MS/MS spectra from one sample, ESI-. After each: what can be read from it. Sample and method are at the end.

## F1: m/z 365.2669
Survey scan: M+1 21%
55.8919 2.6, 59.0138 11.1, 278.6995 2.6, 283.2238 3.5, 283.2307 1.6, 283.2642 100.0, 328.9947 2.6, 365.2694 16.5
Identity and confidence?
Formula candidates: C20H36F3O2- (score 0.30, explains 71%). Observed at 5.9 min. CE 30.

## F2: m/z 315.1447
59.0138 100.0 (C2H3O2-), 87.0085 17.3 (C3H3O3-), 143.0727 18.9, 183.1290 15.3
What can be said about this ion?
Ion formula probably C15H23O7-. A better scan would help confirm this. The spectrum may be mixed. Observed at 5.9 min. CE 30.

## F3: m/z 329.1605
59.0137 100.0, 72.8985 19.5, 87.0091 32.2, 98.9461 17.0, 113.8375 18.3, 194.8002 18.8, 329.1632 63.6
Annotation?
Formula candidates: C16H25O7- (score 0.65, explains 48%). Assuming C16H25O7-: peaks explained: 87.0091 C3H3O3-, 59.0137 C2H3O2-. The spectrum may be mixed. Observed at 5.9 min. CE 30.

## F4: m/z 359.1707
59.0137 100.0 (C2H3O2-), 87.0089 16.0 (C3H3O3-), 187.1092 12.6, 315.0096 14.1, 351.7250 12.1
Identity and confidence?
Ion formula probably C17H27O8-. The spectrum may be mixed. Observed at 5.9 min. CE 30.

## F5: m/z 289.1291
57.0346 15.0 (C3H5O-), 59.0138 100.0 (C2H3O2-), 99.0456 11.1 (C5H7O2-), 113.0611 12.5 (C6H9O2-), 232.2345 11.0, 289.1292 20.3 (C13H21O7- precursor)
Identity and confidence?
Ion formula probably C13H21O7-. The spectrum may be mixed. Observed at 5.9 min. CE 30.

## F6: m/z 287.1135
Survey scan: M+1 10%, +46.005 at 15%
52.9670 7.6, 59.0139 100.0 (C2H3O2-), 103.0138 7.6, 179.1041 7.8, 203.9715 13.0, 227.9753 12.7, 235.2652 8.6, 287.1143 15.6 (C13H19O7- precursor)
What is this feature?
The ion is C13H19O7-. A better scan would help confirm this. Observed at 5.9 min. CE 30.

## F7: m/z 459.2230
59.0139 100.0 (C2H3O2-), 113.0608 26.2 (C6H9O2-), 283.2645 38.1
Best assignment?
Ion formula probably C22H35O10-. This ion alone may not settle the call. The spectrum may be mixed. Observed at 6.0 min. CE 30.

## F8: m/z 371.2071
59.0139 100.0 (C2H3O2-), 143.0726 32.2, 362.6827 23.4, 371.2117 27.3 (C19H31O7- precursor)
Best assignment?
Ion formula probably C19H31O7-. A better scan would help confirm this. The spectrum may be mixed. Observed at 6.0 min. CE 30.

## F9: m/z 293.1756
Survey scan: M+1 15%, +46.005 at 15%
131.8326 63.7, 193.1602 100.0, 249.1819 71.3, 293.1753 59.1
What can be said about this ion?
Likely formula C17H26O4 ([M-H]-, ion C17H25O4-). Observed at 6.0 min. CE 30.

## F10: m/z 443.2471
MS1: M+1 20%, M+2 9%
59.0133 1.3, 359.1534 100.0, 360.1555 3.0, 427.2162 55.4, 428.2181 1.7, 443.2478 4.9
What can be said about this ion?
Formula candidates: C23H39O6S- (score 0.76, explains 81%). Top candidate: [M-H]- of C23H40O6S. Assuming C23H39O6S-: fragments: 427.2162 C22H35O6S-, 359.1534 C17H27O6S-. Observed at 6.0 min. CE 30.

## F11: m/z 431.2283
59.0139 100.0 (C2H3O2-), 87.0089 44.7 (C3H3O3-), 113.0605 25.1 (C6H9O2-), 139.9661 21.3, 251.0030 24.5
What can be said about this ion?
The ion is C21H35O9-. A better scan would help confirm this. The spectrum may be mixed. Observed at 6.0 min. CE 30.

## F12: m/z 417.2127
59.0138 100.0 (C2H3O2-), 71.0651 11.5, 82.9161 11.0, 188.7720 11.2
Best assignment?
Ion formula probably C20H33O9-. The spectrum may be mixed. Observed at 6.0 min. CE 30.

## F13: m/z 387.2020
59.0138 100.0 (C2H3O2-), 99.0455 16.7 (C5H7O2-), 109.9202 19.1, 143.0713 22.4 (C7H11O3-), 150.8708 18.5, 266.0524 22.6, 327.1408 19.3, 387.2019 30.9 (C19H31O8- precursor)
What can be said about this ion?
Ion formula probably C19H31O8-. The spectrum may be mixed. Observed at 6.0 min. CE 30.

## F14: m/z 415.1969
59.0138 100.0 (C2H3O2-), 82.1061 13.7, 87.0089 20.0 (C3H3O3-), 134.9653 11.8, 143.0713 22.5 (C7H11O3-), 240.0414 13.1
Best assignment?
Ion formula probably C20H31O9-. The spectrum may be mixed. Observed at 6.0 min. CE 30.

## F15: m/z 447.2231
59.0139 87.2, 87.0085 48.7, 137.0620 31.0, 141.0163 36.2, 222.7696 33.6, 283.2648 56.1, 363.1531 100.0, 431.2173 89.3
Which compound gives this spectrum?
Ion formula probably C21H35O10-. A better scan would help confirm this. Some main peaks are unassigned, so the spectrum may be mixed. The spectrum may be mixed. Observed at 6.0 min. CE 30.

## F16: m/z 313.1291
59.0139 100.0 (C2H3O2-), 87.0085 31.4 (C3H3O3-), 242.9692 17.0, 255.1980 25.9, 295.2288 15.4
Identity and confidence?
Ion formula probably C15H21O7-. A better scan would help confirm this. The spectrum may be mixed. Observed at 6.0 min. CE 30.

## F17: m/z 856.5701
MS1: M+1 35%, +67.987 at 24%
113.1111 10.3, 279.2334 100.0 (C18H31O2-), 287.2031 16.1, 295.2289 32.9, 339.1875 9.7, 782.5327 26.3 (C43H77NO9P- (C3H6O2 lost))
What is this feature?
Probably PC 36:4;O, C44H80NO9P, as [M+CH3COO]-. Observed at 6.0 min. CE 30.

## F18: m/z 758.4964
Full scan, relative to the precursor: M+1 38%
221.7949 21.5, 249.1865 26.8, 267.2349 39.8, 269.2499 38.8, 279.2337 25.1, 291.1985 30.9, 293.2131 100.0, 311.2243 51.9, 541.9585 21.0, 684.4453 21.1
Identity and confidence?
Ion formula probably C40H73NO10P-. Observed at 6.0 min. CE 30.

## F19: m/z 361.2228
59.0138 100.0 (C2H3O2-), 87.0086 16.9 (C3H3O3-), 87.0451 16.8 (C4H7O2-), 113.0613 29.7 (C6H9O2-), 218.0546 15.0
What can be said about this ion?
Ion formula probably C18H33O7-. The spectrum may be mixed. Observed at 6.0 min. CE 30.

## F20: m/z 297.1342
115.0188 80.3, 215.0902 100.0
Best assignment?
Ion formula probably C15H21O6-. A better scan would help confirm this. The spectrum may be mixed. Observed at 6.0 min. CE 30.

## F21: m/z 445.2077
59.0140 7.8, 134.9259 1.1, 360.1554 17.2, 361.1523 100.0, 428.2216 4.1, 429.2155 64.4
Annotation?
Ion formula probably C21H33O10-. A better scan would help confirm this. The spectrum may be mixed. Observed at 6.0 min. CE 30.

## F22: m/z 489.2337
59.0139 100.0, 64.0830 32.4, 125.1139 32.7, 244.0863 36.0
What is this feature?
Ion formula probably C23H37O11-. This ion alone may not settle the call. Some main peaks are unassigned, so the spectrum may be mixed. The spectrum may be mixed. Observed at 6.0 min. CE 30.

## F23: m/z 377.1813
57.0345 86.3 (C3H5O-), 59.0139 100.0 (C2H3O2-), 277.1036 50.6, 295.2659 50.0
Annotation?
Ion formula probably C17H29O9-. The spectrum may be mixed. Observed at 6.0 min. CE 30.

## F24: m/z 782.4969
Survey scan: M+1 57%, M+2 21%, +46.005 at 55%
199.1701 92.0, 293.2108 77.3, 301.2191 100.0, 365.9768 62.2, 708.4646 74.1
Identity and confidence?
Ion formula probably C42H73NO10P-. Observed at 6.0 min. CE 30.

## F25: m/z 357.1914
59.0138 100.0 (C2H3O2-), 67.0320 27.7, 83.0759 27.1, 87.0093 52.5 (C3H3O3-), 93.0434 24.5, 113.0614 30.1 (C6H9O2-), 136.0315 25.4, 287.7755 27.2, 357.1867 37.2
Annotation?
Ion formula probably C18H29O7-. The spectrum may be mixed. Observed at 6.0 min. CE 30.

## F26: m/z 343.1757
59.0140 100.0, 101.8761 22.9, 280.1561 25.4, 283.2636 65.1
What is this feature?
The ion is C17H27O7-. A better scan would help confirm this. The spectrum may be mixed. Observed at 6.0 min. CE 30.

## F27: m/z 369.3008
54.8956 14.8, 59.0138 31.4 (C2H3O2-), 71.9400 16.7, 99.0086 100.0 (C4H3O3-), 116.9912 18.3, 369.3043 35.7 (C22H41O4- precursor)
Which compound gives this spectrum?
Likely formula C22H42O4 ([M-H]-, ion C22H41O4-). The spectrum may be mixed. Observed at 6.0 min. CE 30.
Candidates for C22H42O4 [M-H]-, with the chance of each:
- 34% 4-octadecoxy-4-oxobutanoic acid, CCCCCCCCCCCCCCCCCCOC(=O)CCC(=O)O
- 19% 4-(16-methylheptadecoxy)-4-oxobutanoic acid, CC(C)CCCCCCCCCCCCCCCOC(=O)CCC(=O)O
- 6% 4-octadecan-9-yloxy-4-oxobutanoic acid, CCCCCCCCCC(CCCCCCCC)OC(=O)CCC(=O)O
- 41% none of these

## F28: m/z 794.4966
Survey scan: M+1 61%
145.0891 47.4 (C10H11N-•), 177.1064 42.5, 177.9203 41.3, 252.3001 38.1, 257.2283 46.9 (C19H29-), 281.2480 100.0 (C18H33O2-), 282.2538 56.2, 283.2666 75.1, 301.2171 89.2 (C20H29O2-)
Annotation?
Ion formula probably C43H73NO10P-. Class: Glycerophospholipids. A better scan would help confirm this. Observed at 6.0 min. CE 30.

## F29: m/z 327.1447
59.0138 100.0 (C2H3O2-), 128.8393 42.9, 327.1436 72.0 (C16H23O7- precursor)
What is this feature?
Ion formula probably C16H23O7-. A better scan would help confirm this. The spectrum may be mixed. Observed at 6.0 min. CE 30.

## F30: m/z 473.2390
59.0139 100.0 (C2H3O2-), 65.9605 24.6, 87.0085 30.1 (C3H3O3-), 112.9863 24.4, 136.9060 22.0, 456.1194 20.8
Best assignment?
Ion formula probably C23H37O10-. A better scan would help confirm this. The spectrum may be mixed. Observed at 6.0 min. CE 30.

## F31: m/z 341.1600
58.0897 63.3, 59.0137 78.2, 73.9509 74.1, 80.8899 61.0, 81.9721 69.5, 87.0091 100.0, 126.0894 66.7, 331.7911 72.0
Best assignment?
Ion formula probably C17H25O7-. Some main peaks are unassigned, so the spectrum may be mixed. The spectrum may be mixed. Observed at 6.0 min. CE 30.

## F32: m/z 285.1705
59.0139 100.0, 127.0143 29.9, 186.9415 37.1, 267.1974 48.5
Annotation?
Ion formula probably C15H25O5-. The spectrum may be mixed. Observed at 6.0 min. CE 30.

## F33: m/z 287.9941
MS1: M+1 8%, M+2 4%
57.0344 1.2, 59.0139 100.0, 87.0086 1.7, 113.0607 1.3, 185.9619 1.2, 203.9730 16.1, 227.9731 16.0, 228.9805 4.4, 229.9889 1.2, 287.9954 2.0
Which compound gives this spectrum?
Formula candidates: C8H8N3O5P2- (score 0.72, explains 92%); C6H11NO8PS- (score 0.28, explains 89%). Top candidate: [M-H]- of C8H9N3O5P2. Assuming C8H8N3O5P2-: assigned ions: 227.9731 C6H4N3O3P2-, 203.9730 C4H4N3O3P2-, 59.0139 C2H3O2-. Neutral losses: C2H4O2 to 227.9731. Observed at 6.0 min. CE 30.

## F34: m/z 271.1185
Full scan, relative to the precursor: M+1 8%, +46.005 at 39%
59.0140 50.2 (C2H3O2-), 74.0416 20.0, 87.0086 22.5 (C3H3O3-), 182.9690 21.6, 271.1190 100.0 (C13H19O6- precursor)
What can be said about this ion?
Ion formula probably C13H19O6-. Observed at 6.0 min. CE 30.

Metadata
Source: Caenorhabditis elegans
Mass spectrometer: Thermo Orbitrap ID-X Tribrid
Study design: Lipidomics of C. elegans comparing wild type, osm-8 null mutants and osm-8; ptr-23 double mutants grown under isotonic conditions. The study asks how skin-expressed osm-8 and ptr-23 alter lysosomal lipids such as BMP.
Genotype: wild type
Material: whole worms (day 1 adults)
Time: day 1 adult
Medium: NGM plates with OP50, 51 mM NaCl
Method: negative mode lipidomics, C18
Study: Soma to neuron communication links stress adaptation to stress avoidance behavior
